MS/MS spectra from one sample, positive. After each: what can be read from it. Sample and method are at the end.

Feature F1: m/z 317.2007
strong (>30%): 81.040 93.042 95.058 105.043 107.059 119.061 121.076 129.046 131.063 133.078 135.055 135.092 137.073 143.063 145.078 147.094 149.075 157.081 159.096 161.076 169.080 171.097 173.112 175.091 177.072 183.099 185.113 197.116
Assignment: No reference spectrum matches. No confident formula. RT = 120 s

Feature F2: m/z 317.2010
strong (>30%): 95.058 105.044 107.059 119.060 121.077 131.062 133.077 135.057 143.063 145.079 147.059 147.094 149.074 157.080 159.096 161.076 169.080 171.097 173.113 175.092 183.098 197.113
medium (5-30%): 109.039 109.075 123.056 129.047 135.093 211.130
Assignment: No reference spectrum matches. No confident formula. Small ions: 119.060 C7H7N2+. RT = 121 s

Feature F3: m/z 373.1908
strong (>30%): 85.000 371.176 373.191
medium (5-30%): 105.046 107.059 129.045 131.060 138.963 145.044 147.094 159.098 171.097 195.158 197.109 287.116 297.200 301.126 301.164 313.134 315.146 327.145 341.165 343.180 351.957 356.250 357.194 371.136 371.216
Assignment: Best ion formula, uncertain: C24H25N2O2+. A better scan would help confirm this. RT = 121 s

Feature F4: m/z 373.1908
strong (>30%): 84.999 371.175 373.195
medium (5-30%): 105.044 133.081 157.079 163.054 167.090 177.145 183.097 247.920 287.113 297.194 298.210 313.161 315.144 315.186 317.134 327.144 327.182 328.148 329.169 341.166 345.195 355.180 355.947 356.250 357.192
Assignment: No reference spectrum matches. No confident formula. Precursor loses H2O to 355.180, CO to 345.195. RT = 123 s

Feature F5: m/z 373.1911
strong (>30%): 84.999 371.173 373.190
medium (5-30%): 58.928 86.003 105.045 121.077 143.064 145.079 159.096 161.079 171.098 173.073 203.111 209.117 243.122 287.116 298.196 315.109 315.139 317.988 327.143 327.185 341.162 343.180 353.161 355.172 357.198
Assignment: Best ion formula, uncertain: C24H25N2O2+. A better scan would help confirm this. RT = 124 s

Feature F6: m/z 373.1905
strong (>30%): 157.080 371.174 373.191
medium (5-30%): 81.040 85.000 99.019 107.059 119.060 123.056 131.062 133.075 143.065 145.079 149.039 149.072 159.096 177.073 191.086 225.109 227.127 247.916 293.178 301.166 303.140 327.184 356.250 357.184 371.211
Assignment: Best ion formula, uncertain: C24H25N2O2+. A better scan would help confirm this. RT = 128 s

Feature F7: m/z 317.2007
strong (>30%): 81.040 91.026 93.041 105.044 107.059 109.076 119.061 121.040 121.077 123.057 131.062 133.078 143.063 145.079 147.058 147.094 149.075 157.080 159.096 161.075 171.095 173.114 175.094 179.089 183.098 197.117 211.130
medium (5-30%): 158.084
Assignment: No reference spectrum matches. No confident formula. Small ions: 109.076 C6H9N2+. RT = 131 s

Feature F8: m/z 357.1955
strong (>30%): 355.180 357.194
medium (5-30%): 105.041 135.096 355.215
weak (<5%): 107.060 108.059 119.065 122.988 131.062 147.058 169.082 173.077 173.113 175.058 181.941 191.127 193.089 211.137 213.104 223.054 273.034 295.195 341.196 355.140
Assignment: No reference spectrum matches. No confident formula. Precursor loses C6H10O4 to 211.137. Small ions: 107.060 C6H7N2+. RT = 131 s

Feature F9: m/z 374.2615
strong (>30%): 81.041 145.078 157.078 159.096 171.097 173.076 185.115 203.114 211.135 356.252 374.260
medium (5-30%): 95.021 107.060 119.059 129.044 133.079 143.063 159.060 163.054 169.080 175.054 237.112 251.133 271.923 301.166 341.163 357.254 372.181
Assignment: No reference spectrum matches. No confident formula. Small ions: 129.044 C8H5N2+, 107.060 C6H7N2+. RT = 131 s

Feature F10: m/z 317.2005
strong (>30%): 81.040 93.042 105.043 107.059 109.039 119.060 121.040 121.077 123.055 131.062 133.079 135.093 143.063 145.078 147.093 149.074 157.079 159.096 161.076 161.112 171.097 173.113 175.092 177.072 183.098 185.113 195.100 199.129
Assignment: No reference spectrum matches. No confident formula. Small ions: 119.060 C7H7N2+, 109.039 C5H5N2O+. RT = 133 s

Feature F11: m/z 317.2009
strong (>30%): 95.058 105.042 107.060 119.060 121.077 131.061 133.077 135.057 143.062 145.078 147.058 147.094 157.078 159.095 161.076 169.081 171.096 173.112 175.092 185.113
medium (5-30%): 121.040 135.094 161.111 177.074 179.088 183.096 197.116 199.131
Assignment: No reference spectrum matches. No confident formula. Small ions: 119.060 C7H7N2+. RT = 134 s

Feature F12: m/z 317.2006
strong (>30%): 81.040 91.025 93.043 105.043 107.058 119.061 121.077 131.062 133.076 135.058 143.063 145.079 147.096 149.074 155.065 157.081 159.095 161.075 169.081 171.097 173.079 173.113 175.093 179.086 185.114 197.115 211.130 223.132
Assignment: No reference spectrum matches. No confident formula. Small ions: 119.061 C7H7N2+. RT = 136 s

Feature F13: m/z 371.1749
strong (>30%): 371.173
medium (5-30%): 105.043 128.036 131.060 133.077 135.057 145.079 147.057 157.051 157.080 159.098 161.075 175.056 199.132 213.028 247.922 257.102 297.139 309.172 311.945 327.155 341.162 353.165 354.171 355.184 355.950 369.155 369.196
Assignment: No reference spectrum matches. No confident formula. Precursor loses H2O to 353.165. Small ions: 157.051 C8H5N4+. RT = 139 s

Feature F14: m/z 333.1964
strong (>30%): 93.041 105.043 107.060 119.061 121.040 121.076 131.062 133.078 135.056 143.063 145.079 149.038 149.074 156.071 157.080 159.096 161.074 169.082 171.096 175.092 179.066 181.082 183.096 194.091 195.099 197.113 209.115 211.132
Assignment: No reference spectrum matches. No confident formula. Small ions: 119.061 C7H7N2+. RT = 139 s

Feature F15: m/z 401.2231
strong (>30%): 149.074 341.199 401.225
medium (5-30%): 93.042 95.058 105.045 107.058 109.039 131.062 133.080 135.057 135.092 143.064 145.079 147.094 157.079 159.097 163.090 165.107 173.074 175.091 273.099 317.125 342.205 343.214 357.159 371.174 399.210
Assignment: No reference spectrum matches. No confident formula. Small ions: 105.045 C6H5N2+. RT = 139 s

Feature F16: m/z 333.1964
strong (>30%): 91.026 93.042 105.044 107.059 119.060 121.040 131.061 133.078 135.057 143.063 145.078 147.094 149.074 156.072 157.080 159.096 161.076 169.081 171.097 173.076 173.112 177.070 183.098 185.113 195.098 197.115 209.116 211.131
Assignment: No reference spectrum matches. No confident formula. Small ions: 119.060 C7H7N2+. RT = 141 s

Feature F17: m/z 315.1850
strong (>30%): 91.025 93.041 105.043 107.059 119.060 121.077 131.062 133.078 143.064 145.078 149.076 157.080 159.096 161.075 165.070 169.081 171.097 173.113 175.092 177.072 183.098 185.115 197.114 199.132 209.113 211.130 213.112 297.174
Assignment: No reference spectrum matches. No confident formula. Precursor loses H2O to 297.174. Small ions: 119.060 C7H7N2+. RT = 141 s

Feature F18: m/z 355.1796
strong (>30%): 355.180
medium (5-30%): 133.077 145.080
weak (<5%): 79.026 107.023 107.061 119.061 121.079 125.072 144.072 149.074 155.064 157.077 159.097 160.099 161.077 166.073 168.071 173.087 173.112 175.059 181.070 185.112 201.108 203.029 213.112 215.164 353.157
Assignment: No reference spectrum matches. No confident formula. Small ions: 119.061 C7H7N2+, 107.061 C6H7N2+. RT = 142 s

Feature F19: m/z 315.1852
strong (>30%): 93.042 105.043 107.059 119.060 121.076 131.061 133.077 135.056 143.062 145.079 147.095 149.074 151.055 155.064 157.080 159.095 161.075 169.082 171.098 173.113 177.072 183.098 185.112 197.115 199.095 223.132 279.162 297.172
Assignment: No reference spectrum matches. No confident formula. Precursor loses 2 H2O to 279.162. Small ions: 151.055 C12H7+, 119.060 C7H7N2+. RT = 142 s

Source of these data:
Organism: Sarcophyton glaucum
Instrument: maXis
Preparation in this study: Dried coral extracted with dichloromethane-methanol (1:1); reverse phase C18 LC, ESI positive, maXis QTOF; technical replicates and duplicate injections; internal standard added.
Sample: setting: Neco Channel; material: soft coral crude extract; strain: S. glaucum clade D; method: C18 reverse phase, ESI positive, maXis; latitude and longitude as deposited: 7.21 N, 134.38 E; extract: dichloromethane-methanol (1:1)
Study: Sarcophyton coral samples from Palau
Tags: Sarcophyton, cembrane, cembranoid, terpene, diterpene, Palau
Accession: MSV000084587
